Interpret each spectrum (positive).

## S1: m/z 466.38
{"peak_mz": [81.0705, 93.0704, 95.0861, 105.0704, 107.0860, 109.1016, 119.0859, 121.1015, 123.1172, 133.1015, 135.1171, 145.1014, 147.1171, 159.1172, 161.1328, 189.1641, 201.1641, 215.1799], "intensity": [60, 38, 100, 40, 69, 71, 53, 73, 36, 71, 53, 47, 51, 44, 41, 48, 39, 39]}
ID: By mass alone: 119.0859 C9H11+, 109.1016 C8H13+, 107.0860 C8H11+, 105.0704 C8H9+, 95.0861 C7H11+, 93.0704 C7H9+, 81.0705 C6H9+. RT = 474 s

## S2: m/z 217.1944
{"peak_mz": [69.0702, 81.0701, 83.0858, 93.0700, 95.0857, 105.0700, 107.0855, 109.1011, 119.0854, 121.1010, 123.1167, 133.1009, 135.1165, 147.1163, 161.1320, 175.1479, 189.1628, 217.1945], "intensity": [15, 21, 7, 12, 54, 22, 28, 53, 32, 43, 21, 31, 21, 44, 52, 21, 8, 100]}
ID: The ion at 109.1011 would be the monomer if this is a proton-bound dimer. By mass alone: 119.0854 C9H11+, 109.1011 C8H13+, 107.0855 C8H11+, 105.0700 C8H9+, 95.0857 C7H11+, 93.0700 C7H9+, 83.0858 C6H11+, 81.0701 C6H9+, 69.0702 C5H9+. RT = 379 s

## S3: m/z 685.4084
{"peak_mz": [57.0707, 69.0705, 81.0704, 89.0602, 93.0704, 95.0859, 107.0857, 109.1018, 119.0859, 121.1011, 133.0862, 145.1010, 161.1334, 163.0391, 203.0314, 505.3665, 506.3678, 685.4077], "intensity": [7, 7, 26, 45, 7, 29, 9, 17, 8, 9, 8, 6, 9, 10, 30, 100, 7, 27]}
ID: By mass alone: 119.0859 C9H11+, 109.1018 C8H13+, 107.0857 C8H11+, 95.0859 C7H11+, 93.0704 C7H9+, 89.0602 C4H9O2+, 81.0704 C6H9+, 69.0705 C5H9+, 57.0707 C4H9+. RT = 434 s

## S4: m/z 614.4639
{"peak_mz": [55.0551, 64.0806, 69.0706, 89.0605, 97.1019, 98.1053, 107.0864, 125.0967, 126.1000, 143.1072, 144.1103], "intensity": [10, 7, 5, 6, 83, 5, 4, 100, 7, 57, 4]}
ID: By mass alone: 143.1072 C8H15O2+, 125.0967 C8H13O+, 97.1019 C7H13+, 89.0605 C4H9O2+, 55.0551 C4H7+. RT = 470 s

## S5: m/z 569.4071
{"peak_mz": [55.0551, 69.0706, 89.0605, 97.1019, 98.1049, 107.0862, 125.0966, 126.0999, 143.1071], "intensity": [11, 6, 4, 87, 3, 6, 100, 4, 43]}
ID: By mass alone: 143.1071 C8H15O2+, 125.0966 C8H13O+, 107.0862 C8H11+, 97.1019 C7H13+, 69.0706 C5H9+, 55.0551 C4H7+. RT = 470 s

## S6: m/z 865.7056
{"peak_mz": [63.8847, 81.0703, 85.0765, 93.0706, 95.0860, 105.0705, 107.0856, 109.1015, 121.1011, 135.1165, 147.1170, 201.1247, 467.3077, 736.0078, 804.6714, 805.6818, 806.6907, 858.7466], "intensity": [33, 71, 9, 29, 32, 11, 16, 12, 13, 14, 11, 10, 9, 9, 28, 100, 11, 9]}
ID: By mass alone: 109.1015 C8H13+, 107.0856 C8H11+, 105.0705 C8H9+, 95.0860 C7H11+, 93.0706 C7H9+, 85.0765 C4H9N2+, 81.0703 C6H9+. RT = 616 s

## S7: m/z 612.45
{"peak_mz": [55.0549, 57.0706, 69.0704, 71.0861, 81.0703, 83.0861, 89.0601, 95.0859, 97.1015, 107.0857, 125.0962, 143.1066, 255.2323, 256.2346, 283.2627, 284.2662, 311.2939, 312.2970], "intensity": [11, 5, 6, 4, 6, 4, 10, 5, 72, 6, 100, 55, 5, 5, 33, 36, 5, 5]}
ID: By mass alone: 107.0857 C8H11+, 97.1015 C7H13+, 89.0601 C4H9O2+, 81.0703 C6H9+, 69.0704 C5H9+, 57.0706 C4H9+, 55.0549 C4H7+. RT = 471 s

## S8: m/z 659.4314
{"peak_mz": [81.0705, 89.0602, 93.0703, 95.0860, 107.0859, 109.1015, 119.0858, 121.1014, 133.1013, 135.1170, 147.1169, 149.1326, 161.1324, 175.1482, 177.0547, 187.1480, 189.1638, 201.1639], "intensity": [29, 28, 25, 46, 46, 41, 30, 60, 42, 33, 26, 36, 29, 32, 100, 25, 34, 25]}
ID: By mass alone: 119.0858 C9H11+, 109.1015 C8H13+, 107.0859 C8H11+, 95.0860 C7H11+, 93.0703 C7H9+, 89.0602 C4H9O2+, 81.0705 C6H9+. RT = 461 s

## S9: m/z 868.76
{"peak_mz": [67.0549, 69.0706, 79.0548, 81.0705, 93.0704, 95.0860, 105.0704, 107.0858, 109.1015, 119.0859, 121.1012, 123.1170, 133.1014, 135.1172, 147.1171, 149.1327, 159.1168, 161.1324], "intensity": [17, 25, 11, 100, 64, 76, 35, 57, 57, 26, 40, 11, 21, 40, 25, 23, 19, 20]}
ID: By mass alone: 119.0859 C9H11+, 109.1015 C8H13+, 107.0858 C8H11+, 105.0704 C8H9+, 95.0860 C7H11+, 93.0704 C7H9+, 81.0705 C6H9+, 79.0548 C6H7+, 69.0706 C5H9+, 67.0549 C5H7+. RT = 633 s

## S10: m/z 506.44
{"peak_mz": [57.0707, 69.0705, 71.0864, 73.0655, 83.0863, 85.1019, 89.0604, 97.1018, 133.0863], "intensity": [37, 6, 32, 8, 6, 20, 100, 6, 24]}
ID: By mass alone: 97.1018 C7H13+, 89.0604 C4H9O2+, 85.1019 C6H13+, 83.0863 C6H11+, 73.0655 C4H9O+, 71.0864 C5H11+, 69.0705 C5H9+, 57.0707 C4H9+. RT = 492 s

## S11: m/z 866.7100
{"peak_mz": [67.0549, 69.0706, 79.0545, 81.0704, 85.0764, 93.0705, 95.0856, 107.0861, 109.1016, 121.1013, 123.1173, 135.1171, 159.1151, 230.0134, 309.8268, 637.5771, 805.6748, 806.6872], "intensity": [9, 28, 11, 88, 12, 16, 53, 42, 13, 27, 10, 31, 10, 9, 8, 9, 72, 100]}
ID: By mass alone: 109.1016 C8H13+, 107.0861 C8H11+, 95.0856 C7H11+, 93.0705 C7H9+, 85.0764 C4H9N2+, 81.0704 C6H9+, 79.0545 C6H7+, 69.0706 C5H9+, 67.0549 C5H7+. RT = 617 s

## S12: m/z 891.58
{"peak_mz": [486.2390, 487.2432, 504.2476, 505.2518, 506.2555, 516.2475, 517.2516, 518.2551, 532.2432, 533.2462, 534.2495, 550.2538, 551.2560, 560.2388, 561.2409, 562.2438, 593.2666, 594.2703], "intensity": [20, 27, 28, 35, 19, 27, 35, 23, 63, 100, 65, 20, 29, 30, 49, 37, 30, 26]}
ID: Not annotated. RT = 559 s

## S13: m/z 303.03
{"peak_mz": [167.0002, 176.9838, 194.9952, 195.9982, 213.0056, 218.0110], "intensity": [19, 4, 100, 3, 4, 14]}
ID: Not annotated. RT = 461 s

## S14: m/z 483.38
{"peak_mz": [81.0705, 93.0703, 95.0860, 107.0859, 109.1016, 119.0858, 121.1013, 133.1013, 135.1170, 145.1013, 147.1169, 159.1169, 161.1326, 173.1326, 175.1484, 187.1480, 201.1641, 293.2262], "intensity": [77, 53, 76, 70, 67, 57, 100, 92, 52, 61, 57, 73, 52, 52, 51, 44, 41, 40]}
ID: By mass alone: 119.0858 C9H11+, 109.1016 C8H13+, 107.0859 C8H11+, 95.0860 C7H11+, 93.0703 C7H9+, 81.0705 C6H9+. RT = 405 s

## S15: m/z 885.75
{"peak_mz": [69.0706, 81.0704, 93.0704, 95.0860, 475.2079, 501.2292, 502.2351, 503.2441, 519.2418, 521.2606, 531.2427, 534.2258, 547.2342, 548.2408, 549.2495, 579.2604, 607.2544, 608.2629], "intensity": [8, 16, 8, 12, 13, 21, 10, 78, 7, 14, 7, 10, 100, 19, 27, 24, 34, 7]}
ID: By mass alone: 95.0860 C7H11+, 93.0704 C7H9+, 81.0704 C6H9+, 69.0706 C5H9+. RT = 594 s

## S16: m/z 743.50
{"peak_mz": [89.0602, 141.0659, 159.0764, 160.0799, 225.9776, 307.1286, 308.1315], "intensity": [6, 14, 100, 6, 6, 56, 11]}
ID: By mass alone: 159.0764 C6H11N2O3+, 141.0659 C6H9N2O2+, 89.0602 C4H9O2+. RT = 437 s

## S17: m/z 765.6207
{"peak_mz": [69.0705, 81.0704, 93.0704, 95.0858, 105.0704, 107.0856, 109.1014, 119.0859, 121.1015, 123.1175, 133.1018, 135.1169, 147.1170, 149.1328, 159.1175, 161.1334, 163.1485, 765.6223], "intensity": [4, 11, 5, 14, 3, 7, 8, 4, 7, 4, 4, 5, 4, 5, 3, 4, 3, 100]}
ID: By mass alone: 119.0859 C9H11+, 109.1014 C8H13+, 107.0856 C8H11+, 105.0704 C8H9+, 95.0858 C7H11+, 93.0704 C7H9+, 81.0704 C6H9+, 69.0705 C5H9+. RT = 614 s

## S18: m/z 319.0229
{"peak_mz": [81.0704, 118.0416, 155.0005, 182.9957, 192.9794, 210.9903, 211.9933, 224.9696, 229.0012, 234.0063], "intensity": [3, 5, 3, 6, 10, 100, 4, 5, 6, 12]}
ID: Unknown. RT = 399 s

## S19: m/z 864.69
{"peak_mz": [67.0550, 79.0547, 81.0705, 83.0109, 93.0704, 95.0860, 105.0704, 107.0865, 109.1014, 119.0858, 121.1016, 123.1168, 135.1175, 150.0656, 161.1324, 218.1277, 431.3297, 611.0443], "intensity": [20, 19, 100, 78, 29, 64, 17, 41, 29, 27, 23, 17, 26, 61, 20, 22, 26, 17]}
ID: By mass alone: 119.0858 C9H11+, 109.1014 C8H13+, 107.0865 C8H11+, 105.0704 C8H9+, 95.0860 C7H11+, 93.0704 C7H9+, 81.0705 C6H9+, 79.0547 C6H7+, 67.0550 C5H7+. RT = 599 s

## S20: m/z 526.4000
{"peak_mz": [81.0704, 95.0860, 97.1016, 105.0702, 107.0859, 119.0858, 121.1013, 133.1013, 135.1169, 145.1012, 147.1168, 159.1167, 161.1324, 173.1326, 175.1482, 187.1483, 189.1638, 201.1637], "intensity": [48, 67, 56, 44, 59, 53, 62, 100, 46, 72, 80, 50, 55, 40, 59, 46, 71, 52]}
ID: Best ion formula, uncertain: C34H53O4+. What was isolated is the M+1 isotope of that ion. (p = 0.72). RT = 403 s

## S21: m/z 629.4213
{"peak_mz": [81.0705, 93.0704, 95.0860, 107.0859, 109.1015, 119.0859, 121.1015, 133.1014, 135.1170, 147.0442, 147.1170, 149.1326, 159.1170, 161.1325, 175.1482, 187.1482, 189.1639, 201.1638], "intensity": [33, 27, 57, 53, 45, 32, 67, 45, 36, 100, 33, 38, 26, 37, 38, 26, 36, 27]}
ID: By mass alone: 119.0859 C9H11+, 109.1015 C8H13+, 107.0859 C8H11+, 95.0860 C7H11+, 93.0704 C7H9+, 81.0705 C6H9+. RT = 455 s

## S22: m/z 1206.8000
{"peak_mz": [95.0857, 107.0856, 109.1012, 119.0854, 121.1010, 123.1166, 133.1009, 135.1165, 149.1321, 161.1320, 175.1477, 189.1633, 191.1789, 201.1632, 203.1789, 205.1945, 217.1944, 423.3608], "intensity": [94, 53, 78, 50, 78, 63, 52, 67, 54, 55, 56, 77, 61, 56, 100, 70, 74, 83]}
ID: By mass alone: 119.0854 C9H11+, 109.1012 C8H13+, 107.0856 C8H11+, 95.0857 C7H11+. RT = 378 s

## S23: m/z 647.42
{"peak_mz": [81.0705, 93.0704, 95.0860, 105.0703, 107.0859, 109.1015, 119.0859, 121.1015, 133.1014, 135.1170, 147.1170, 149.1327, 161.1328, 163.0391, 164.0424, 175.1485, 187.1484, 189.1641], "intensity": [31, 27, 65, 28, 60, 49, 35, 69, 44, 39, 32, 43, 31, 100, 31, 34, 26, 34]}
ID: By mass alone: 119.0859 C9H11+, 109.1015 C8H13+, 107.0859 C8H11+, 105.0703 C8H9+, 95.0860 C7H11+, 93.0704 C7H9+, 81.0705 C6H9+. RT = 433 s

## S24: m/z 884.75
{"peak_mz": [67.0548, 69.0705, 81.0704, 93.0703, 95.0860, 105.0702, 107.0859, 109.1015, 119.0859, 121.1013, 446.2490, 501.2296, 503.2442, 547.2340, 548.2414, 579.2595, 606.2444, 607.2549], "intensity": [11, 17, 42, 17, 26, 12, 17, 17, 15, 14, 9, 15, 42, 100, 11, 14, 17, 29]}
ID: By mass alone: 119.0859 C9H11+, 109.1015 C8H13+, 107.0859 C8H11+, 105.0702 C8H9+, 95.0860 C7H11+, 93.0703 C7H9+, 81.0704 C6H9+, 69.0705 C5H9+, 67.0548 C5H7+. RT = 593 s

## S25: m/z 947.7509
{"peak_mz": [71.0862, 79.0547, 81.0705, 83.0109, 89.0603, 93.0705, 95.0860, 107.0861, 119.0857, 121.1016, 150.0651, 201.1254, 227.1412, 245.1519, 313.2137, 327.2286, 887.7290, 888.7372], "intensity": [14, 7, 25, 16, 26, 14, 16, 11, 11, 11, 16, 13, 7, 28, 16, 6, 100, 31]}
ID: By mass alone: 119.0857 C9H11+, 107.0861 C8H11+, 95.0860 C7H11+, 93.0705 C7H9+, 89.0603 C4H9O2+, 81.0705 C6H9+, 79.0547 C6H7+, 71.0862 C5H11+. RT = 506 s

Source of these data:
Sample origin: Euphorbiaceae
MS platform: Q-Exactive Plus
Preparation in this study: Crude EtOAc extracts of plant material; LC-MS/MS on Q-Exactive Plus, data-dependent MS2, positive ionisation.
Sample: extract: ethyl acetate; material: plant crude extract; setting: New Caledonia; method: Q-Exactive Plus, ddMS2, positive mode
Project: New Caledonian Euphorbiaceae part2
